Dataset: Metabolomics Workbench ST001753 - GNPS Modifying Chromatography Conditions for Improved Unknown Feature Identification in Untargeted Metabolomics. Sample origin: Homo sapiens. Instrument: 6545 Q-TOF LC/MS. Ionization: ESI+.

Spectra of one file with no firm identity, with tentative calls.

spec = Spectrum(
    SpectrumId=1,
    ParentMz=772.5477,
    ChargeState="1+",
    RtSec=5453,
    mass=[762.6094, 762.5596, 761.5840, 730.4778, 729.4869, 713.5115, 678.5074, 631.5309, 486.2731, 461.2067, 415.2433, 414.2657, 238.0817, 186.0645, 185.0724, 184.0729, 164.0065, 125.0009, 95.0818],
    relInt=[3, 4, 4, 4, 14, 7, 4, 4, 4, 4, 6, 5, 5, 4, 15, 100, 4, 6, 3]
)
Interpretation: A weak lead: PC 34:3;O, C42H78NO9P, [M+H]+. (p = 0.60).
Peaks: m/z 713.5115 C40H74O8P+ (loss of C2H5NO); m/z 678.5074 C36H73NO8P+ (loss of C6H6O); m/z 414.2657 C25H36NO4+; m/z 184.0729 C5H15NO4P+

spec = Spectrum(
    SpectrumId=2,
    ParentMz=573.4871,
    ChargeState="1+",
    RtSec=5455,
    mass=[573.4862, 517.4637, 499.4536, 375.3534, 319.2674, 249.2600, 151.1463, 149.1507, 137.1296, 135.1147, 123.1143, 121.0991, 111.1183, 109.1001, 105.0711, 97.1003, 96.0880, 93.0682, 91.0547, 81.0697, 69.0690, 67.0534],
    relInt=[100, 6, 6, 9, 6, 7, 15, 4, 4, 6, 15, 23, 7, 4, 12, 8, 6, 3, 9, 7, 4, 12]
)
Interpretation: Best ion formula, uncertain: C37H65O4+.

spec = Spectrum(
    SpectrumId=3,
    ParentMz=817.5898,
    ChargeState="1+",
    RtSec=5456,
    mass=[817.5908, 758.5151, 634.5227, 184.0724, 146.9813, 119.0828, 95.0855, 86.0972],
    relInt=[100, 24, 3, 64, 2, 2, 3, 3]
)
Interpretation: Neutral losses: C3H9N to 758.5151. Low-mass fragments fit 86.0972 C5H12N+.

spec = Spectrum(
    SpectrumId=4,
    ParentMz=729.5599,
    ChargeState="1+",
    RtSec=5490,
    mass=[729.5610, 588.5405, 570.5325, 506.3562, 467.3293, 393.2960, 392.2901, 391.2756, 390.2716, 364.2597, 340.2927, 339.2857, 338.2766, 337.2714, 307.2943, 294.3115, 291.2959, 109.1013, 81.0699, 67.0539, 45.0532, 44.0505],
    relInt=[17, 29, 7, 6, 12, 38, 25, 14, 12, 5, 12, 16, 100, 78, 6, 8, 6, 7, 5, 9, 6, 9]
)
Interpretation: Neutral losses: C2H8NO4P to 588.5405. Low-mass fragments fit 109.1013 C8H13+, 67.0539 C5H7+, 44.0505 C2H6N+.

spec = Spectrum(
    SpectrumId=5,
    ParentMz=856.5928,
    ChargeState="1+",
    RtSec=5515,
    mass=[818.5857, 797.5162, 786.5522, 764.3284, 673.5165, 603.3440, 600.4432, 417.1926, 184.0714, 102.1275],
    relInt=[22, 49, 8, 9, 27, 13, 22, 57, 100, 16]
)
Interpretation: Neutral losses: C3H9N to 797.5162. Low-mass fragments fit 102.1275 C6H16N+.

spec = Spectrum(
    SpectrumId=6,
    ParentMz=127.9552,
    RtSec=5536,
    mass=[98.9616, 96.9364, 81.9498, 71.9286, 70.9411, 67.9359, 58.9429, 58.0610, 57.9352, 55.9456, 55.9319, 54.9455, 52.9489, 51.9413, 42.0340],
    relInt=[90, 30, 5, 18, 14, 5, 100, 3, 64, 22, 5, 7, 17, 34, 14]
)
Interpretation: Likely inorganic or metal-containing ion. (p = 0.80)

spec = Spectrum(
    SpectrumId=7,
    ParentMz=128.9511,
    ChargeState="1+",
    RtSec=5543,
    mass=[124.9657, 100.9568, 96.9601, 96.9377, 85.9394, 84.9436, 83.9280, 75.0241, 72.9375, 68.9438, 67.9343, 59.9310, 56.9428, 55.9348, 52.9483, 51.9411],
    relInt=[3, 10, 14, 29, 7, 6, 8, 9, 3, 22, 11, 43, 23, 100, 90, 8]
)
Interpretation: Likely inorganic or metal-containing ion. (p = 0.80)

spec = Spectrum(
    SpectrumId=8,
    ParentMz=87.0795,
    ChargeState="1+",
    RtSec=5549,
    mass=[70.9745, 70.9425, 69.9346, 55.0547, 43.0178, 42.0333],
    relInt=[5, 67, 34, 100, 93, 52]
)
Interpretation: Low-mass fragments fit 55.0547 C4H7+, 43.0178 C2H3O+, 42.0333 C2H4N+.

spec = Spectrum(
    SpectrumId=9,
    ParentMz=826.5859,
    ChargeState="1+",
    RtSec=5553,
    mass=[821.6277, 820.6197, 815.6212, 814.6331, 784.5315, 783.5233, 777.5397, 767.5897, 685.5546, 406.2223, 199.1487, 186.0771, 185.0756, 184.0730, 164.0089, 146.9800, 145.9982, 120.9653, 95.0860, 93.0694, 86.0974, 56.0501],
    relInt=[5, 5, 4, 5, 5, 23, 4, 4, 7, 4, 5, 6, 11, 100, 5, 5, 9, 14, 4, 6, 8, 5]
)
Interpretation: Low-mass fragments fit 93.0694 C7H9+, 86.0974 C5H12N+.

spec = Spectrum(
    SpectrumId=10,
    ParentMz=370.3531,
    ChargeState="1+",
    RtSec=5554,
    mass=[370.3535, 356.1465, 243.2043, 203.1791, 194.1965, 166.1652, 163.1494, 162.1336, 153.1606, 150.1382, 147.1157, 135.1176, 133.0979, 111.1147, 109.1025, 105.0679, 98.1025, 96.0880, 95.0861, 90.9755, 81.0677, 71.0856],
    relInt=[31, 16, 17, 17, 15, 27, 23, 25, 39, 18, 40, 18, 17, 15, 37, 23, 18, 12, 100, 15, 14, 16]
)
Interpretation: Low-mass fragments fit 135.1176 C10H15+, 95.0861 C7H11+, 71.0856 C5H11+.

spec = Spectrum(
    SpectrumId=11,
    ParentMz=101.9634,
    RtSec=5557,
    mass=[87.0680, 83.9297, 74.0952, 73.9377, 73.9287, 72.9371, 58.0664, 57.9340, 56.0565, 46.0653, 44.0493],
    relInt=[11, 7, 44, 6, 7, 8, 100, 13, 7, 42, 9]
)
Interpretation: No confident match or formula.

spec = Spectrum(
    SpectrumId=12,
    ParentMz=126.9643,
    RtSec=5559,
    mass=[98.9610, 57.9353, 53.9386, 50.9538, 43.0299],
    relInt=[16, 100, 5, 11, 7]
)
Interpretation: Likely inorganic or metal-containing ion. (p = 0.80)

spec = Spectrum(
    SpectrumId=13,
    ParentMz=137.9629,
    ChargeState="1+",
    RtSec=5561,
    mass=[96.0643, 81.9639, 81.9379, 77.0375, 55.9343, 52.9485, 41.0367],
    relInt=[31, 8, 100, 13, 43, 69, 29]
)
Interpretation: Likely inorganic or metal-containing ion. (p = 0.80)

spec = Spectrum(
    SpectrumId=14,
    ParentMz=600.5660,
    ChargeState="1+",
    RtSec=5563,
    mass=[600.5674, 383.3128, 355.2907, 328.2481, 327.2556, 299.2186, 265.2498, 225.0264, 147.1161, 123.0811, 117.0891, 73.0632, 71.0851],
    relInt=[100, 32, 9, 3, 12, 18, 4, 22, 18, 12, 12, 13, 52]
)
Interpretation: Low-mass fragments fit 147.1161 C11H15+, 123.0811 C8H11O+, 71.0851 C5H11+.

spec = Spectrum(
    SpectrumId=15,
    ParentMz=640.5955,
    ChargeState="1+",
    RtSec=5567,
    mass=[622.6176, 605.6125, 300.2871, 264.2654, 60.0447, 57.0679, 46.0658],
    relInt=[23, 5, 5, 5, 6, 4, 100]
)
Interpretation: Low-mass fragments fit 60.0447 C2H6NO+, 46.0658 C2H8N+.
